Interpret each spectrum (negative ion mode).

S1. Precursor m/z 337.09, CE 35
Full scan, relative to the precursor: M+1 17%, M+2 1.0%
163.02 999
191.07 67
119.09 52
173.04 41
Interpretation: Tentatively O=C(C=Cc1ccc(O)cc1)OC1CC(O)(C(=O)O)CC(O)C1O or a related isomer (C16H18O8, [M-H]-). This scan alone may not settle the call. RT = 18.6 min.
Possible structures for C16H18O8 [M-H]- (probability): O=C(C=Cc1ccc(O)cc1)OC1CC(O)(C(=O)O)CC(O)C1O, p=29% | other, p=71%

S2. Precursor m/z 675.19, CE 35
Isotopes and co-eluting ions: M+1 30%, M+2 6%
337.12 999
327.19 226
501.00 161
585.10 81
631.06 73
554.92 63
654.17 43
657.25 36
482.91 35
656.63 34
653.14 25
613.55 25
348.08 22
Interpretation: Ion formula C32H35O16-; adduct and structure open. This ion alone may not settle the call. RT = 18.6 min

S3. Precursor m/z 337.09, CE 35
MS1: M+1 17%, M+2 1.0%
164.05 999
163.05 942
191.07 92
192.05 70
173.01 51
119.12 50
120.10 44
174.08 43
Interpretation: Ion formula C16H17O8-; adduct and structure open. This scan alone may not settle the call. RT = 18.6 min

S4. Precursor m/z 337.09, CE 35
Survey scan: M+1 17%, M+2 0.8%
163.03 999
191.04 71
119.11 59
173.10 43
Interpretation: Ion formula C16H17O8-; adduct and structure open. This scan alone may not settle the call. RT = 18.6 min

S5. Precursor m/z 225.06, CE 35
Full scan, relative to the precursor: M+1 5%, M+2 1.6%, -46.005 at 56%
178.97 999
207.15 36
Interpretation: Tentative composition C7H13O8-. RT = 18.6 min

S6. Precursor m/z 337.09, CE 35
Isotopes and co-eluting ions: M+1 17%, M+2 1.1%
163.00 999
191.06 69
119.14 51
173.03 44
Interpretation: Ion formula C16H17O8-; adduct and structure open. This scan alone may not settle the call. RT = 18.6 min

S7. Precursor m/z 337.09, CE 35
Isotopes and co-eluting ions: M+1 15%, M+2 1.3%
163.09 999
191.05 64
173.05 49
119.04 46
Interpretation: Ion formula C16H17O8-; adduct and structure open. This scan alone may not settle the call. RT = 18.6 min

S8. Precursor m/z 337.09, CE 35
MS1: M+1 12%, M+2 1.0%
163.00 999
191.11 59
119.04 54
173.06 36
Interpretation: Ion formula C16H17O8-; adduct and structure open. This scan alone may not settle the call. RT = 18.7 min

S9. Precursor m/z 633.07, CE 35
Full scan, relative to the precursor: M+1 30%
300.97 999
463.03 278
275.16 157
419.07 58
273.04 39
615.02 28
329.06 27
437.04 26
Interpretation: Ion formula C27H21O18-; adduct and structure open. This scan alone may not settle the call. RT = 18.7 min

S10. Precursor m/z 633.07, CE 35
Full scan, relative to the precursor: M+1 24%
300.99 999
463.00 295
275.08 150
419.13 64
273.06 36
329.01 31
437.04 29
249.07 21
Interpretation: [M-H]- of C27H22O18; probably Corilagin, O=C(OC1OC2COC(=O)c3cc(O)c(O)c(O)c3-c3c(cc(O)c(O)c3O)C(=O)OC(C2O)C1O)c1cc(O)c(O)c(O)c1 or a near isomer. Likely class: Tannins. This scan alone may not settle the call. RT = 18.8 min.
Possible structures for C27H22O18 [M-H]- (probability): Corilagin, O=C(OC1OC2COC(=O)c3cc(O)c(O)c(O)c3-c3c(cc(O)c(O)c3O)C(=O)OC(C2O)C1O)c1cc(O)c(O)c(O)c1, p=36% | Strictinin, O=C(OC1OC2COC(=O)c3cc(O)c(O)c(O)c3-c3c(cc(O)c(O)c3O)C(=O)OC2C(O)C1O)c1cc(O)c(O)c(O)c1, p=5% | other, p=59%

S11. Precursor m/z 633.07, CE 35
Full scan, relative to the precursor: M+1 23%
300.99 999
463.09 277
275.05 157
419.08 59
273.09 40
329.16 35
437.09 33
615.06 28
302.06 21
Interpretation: [M-H]- of C27H22O18; probably Corilagin, O=C(OC1OC2COC(=O)c3cc(O)c(O)c(O)c3-c3c(cc(O)c(O)c3O)C(=O)OC(C2O)C1O)c1cc(O)c(O)c(O)c1 or a near isomer. Likely class: Tannins. This scan alone may not settle the call. RT = 18.8 min.
Possible structures for C27H22O18 [M-H]- (probability): Corilagin, O=C(OC1OC2COC(=O)c3cc(O)c(O)c(O)c3-c3c(cc(O)c(O)c3O)C(=O)OC(C2O)C1O)c1cc(O)c(O)c(O)c1, p=36% | Strictinin, O=C(OC1OC2COC(=O)c3cc(O)c(O)c(O)c3-c3c(cc(O)c(O)c3O)C(=O)OC2C(O)C1O)c1cc(O)c(O)c(O)c1, p=5% | other, p=59%

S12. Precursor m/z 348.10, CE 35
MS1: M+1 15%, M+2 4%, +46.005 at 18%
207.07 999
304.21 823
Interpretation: Tentatively Ampicillin, CC1(C)SC2C(NC(=O)C(N)c3ccccc3)C(=O)N2C1C(=O)O or a related isomer (C16H19N3O4S, [M-H]-). This scan alone may not settle the call. RT = 19.0 min.
Possible structures for C16H19N3O4S [M-H]- (probability): Ampicillin, CC1(C)SC2C(NC(=O)C(N)c3ccccc3)C(=O)N2C1C(=O)O, p=68% | Penicillin T, CC1(C)SC2C(NC(=O)Cc3ccc(N)cc3)C(=O)N2C1C(=O)O, p=3% | other, p=29%

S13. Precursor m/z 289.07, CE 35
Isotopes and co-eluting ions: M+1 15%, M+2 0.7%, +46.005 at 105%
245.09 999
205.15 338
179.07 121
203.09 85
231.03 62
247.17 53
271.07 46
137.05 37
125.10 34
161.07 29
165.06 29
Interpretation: Tentative composition C15H13O6-. This scan alone may not settle the call. RT = 19.0 min

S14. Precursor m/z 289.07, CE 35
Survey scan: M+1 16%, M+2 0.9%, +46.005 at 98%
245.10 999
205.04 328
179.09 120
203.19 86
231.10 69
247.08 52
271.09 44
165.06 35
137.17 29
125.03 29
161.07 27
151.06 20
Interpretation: Tentative composition C15H13O6-. This scan alone may not settle the call. RT = 19.0 min

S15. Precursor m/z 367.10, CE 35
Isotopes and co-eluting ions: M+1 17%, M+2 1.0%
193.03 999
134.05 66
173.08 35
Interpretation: Ion formula C17H19O9-; adduct and structure open. This scan alone may not settle the call. RT = 19.1 min

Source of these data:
Listed for the study as a whole: Jatropha curcas, blank sample
Acquired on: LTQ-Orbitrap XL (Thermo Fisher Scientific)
Run details: organism: Jatropha curcas; dev stage: stage 4; tissue: fruit; isolate: KDRI2022_SE15_JC0004
Dataset: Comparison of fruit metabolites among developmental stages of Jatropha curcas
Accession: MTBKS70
